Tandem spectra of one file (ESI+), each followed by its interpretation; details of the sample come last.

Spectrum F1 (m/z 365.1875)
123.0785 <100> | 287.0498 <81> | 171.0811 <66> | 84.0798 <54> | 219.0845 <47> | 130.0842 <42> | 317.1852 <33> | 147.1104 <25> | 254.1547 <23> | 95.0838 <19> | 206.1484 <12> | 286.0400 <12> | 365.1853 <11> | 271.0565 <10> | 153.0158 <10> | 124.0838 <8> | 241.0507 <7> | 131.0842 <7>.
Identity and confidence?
Ion formula probably C16H33N2O3S2+. A better scan would help confirm this. It comes off at 253 s.
Possible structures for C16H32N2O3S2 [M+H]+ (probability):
- CSCCC(CCCCC(=O)NCCCCC(N)C(=O)O)SC (in silico) (12%)
- something else (88%)

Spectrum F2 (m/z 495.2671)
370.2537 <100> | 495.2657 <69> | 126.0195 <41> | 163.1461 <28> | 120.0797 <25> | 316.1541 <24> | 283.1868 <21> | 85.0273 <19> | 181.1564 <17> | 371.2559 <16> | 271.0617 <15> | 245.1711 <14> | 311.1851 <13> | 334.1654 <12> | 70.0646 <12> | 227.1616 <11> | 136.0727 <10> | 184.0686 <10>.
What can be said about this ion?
Ion C22H43N2O8S+, likely [M+H]+ of C22H42N2O8S; structure open. A better scan would help confirm this. It comes off at 254 s.
Possible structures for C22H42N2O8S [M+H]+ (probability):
- C[N+](C)(C)CC(CC(=O)[O-])OC(=O)CCCCCCCCCCCC(=O)NCCS(=O)(=O)O (in silico) (15%)
- something else (85%)

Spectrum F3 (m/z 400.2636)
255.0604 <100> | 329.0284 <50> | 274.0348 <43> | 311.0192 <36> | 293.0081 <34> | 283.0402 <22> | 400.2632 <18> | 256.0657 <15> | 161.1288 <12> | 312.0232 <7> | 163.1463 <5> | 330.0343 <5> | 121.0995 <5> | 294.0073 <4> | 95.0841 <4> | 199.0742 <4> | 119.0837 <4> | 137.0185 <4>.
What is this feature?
The ion is C21H38NO6+. A better scan would help confirm this. Much of the strong signal is not assigned to this ion. It comes off at 258 s.

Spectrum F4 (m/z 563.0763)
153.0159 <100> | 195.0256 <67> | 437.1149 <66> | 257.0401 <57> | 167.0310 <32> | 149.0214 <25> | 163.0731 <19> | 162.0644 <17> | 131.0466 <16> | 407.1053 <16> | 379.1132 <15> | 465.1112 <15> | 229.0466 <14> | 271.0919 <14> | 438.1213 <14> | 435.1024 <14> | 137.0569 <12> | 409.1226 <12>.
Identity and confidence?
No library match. Tentative formulas, best first: C24H23N2O10S2+ 0.12. It comes off at 260 s.

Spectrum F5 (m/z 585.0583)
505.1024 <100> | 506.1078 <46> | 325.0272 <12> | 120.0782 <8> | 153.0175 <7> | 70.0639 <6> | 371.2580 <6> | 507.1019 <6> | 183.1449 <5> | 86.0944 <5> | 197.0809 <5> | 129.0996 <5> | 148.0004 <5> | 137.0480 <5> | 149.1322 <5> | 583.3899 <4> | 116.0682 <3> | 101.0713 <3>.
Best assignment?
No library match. No formula scored well. Precursor loses SO3 to 505.1024. Low-mass fragments fit 70.0639 C4H8N+. It comes off at 261 s.

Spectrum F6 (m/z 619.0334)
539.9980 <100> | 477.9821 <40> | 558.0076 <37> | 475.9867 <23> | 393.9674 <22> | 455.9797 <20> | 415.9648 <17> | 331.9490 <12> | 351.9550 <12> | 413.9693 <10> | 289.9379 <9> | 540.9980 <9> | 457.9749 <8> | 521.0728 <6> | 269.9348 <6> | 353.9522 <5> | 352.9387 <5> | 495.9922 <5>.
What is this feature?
Likely inorganic or metal-containing ion. It comes off at 262 s.

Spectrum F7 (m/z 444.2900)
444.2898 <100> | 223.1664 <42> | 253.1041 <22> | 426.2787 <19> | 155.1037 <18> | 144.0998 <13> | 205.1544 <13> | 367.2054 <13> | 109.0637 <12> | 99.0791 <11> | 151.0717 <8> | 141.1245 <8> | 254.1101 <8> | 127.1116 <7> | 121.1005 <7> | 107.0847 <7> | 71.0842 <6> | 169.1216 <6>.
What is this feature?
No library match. No formula scored well. Precursor loses H2O to 426.2787. Low-mass fragments fit 71.0842 C5H11+. It comes off at 270 s.

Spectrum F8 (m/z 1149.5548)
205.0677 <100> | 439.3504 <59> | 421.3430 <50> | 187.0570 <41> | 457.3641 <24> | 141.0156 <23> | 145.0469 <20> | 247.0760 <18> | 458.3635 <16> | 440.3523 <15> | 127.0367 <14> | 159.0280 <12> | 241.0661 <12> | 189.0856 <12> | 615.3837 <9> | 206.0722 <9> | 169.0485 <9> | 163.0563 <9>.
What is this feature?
Tentatively CC(=O)OC1C(OC2OC(C)C(O)C(O)C2O)C(C)(C)CC2C3=CCC4C5(C)CCC(OC6OC(C(=O)O)C(O)C(OC7OC(CO)C(O)C7O)C6OC6OC(CO)C(O)C(O)C6O)C(C)(C)C5CCC4(C)C3(C)CC(O)C21CO or a related isomer (C55H88O25, [M+H]+). It comes off at 272 s.

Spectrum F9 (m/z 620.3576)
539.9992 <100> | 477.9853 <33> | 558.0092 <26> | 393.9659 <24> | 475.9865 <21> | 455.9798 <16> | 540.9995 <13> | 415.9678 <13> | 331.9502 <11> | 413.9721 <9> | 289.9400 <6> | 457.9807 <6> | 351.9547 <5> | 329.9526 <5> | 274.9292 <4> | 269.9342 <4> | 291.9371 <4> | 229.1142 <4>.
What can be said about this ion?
Ion formula probably C31H50N5O8+. A better scan would help confirm this. Much of the strong signal is not assigned to this ion. It comes off at 274 s.

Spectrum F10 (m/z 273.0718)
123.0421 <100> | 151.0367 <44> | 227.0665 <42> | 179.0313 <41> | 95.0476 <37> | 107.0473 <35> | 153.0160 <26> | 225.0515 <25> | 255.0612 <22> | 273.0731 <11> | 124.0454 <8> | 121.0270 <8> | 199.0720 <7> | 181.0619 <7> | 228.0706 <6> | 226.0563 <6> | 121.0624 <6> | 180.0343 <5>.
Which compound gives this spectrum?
Tentatively BIDD:ER0071, O=C1c2c(O)cc(O)cc2OCC1c1ccc(O)cc1 (C15H12O5, [M+H]+). Class: Isoflavonoids. It comes off at 277 s.
Possible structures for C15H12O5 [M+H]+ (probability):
- BIDD:ER0071, O=C1c2c(O)cc(O)cc2OCC1c1ccc(O)cc1 (51%)
- 6-Hydroxydihydrodaidzein, O=C1c2cc(O)c(O)cc2OCC1c1ccc(O)cc1 (18%)
- 8-Hydroxydihydrodaidzein, O=C1c2ccc(O)c(O)c2OCC1c1ccc(O)cc1 (5%)
- 7,8-dihydroxy-3-(4-hydroxyphenyl)-3,4-dihydrochromen-2-one, O=C1Oc2c(ccc(O)c2O)CC1c1ccc(O)cc1 (4%)
- something else (22%)

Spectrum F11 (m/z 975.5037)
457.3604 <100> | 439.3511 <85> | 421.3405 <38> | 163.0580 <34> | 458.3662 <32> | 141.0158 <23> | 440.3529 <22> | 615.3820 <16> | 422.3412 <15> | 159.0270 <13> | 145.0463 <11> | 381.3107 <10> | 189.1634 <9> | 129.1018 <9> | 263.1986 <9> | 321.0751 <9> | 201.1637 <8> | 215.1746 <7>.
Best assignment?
Ion C48H79O20+, likely [M+H]+ of C48H78O20; structure open. It comes off at 277 s.

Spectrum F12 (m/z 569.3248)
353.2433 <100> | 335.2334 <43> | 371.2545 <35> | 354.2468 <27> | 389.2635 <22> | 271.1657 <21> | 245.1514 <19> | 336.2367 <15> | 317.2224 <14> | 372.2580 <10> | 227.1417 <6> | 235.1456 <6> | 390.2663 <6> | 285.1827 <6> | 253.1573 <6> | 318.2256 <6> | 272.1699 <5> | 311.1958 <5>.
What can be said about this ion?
Ion C30H49O10+, likely [M+H]+ of C30H48O10; structure open. Much of the strong signal is not assigned to this ion. It comes off at 288 s.

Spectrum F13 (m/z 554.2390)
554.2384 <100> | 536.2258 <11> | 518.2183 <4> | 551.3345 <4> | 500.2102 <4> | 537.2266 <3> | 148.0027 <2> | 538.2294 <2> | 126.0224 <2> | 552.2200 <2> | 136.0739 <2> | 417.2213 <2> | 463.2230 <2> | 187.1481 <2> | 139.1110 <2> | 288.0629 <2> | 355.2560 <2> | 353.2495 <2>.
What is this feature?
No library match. No formula scored well. Precursor loses H2O to 536.2258, 2 H2O to 518.2183, 3 H2O to 500.2102. It comes off at 292 s.

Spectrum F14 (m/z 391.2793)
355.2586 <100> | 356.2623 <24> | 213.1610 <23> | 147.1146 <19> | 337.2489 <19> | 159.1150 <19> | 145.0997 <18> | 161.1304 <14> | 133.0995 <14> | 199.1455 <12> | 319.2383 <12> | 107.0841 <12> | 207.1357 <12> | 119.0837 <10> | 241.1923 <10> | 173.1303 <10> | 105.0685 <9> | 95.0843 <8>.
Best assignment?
Likely cholic acid, CC(CCC(=O)O)C1CCC2C3C(O)CC4CC(O)CCC4(C)C3CC(O)C12C or a close isomer (C24H40O5, [M+H-H2O]+). Class: Steroids and steroid derivatives. It comes off at 295 s.
Possible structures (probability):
- cholic acid, CC(CCC(=O)O)C1CCC2C3C(O)CC4CC(O)CCC4(C)C3CC(O)C12C as [M+H-H2O]+ (35%)
- CC(CCC(=O)O)C1CCC2C3CCC4CC(O)CCC4(C)C34OC4CC12C as [M+H]+ (4%)
- 3beta-Hydroxy-11-oxo-5beta-cholan-24-oic Acid, CC(CCC(=O)O)C1CCC2C3CCC4CC(O)CCC4(C)C3C(=O)CC12C as [M+H]+ (4%)
- CC(CCC(=O)O)C1CCC2C3C(O)CC4CC(O)CCC4(C)C3C(O)CC12C as [M+H-H2O]+ (4%)
- 3alpha,12alpha,15alpha-Trihydroxy-5beta-cholan-24-oic Acid, CC(CCC(=O)O)C1CC(O)C2C3CCC4CC(O)CCC4(C)C3CC(O)C12C as [M+H-H2O]+ (4%)
- something else (49%)

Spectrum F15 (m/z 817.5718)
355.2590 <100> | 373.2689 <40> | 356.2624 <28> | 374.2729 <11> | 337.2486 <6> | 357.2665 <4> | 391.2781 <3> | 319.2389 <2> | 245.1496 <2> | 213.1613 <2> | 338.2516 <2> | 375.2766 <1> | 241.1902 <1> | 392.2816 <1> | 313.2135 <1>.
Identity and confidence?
Ion formula probably C48H81O10+. A better scan would help confirm this. It comes off at 296 s.
Possible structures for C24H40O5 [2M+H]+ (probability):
- Muricholic acid, CC(CCC(=O)O)C1CCC2C3C(O)C(O)C4CC(O)CCC4(C)C3CCC12C (30%)
- CC(CCC(=O)O)C1CCC2C3C(O)CC4CC(O)CCC4(C)C3C(O)CC12C (5%)
- something else (65%)

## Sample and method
Source: Acinonyx jubatus
Acquired on: maXis
Sample: material: feces; method: C18 positive ESI maXis; treatment: original diet (Special Beef); health: unhealthy
Dataset: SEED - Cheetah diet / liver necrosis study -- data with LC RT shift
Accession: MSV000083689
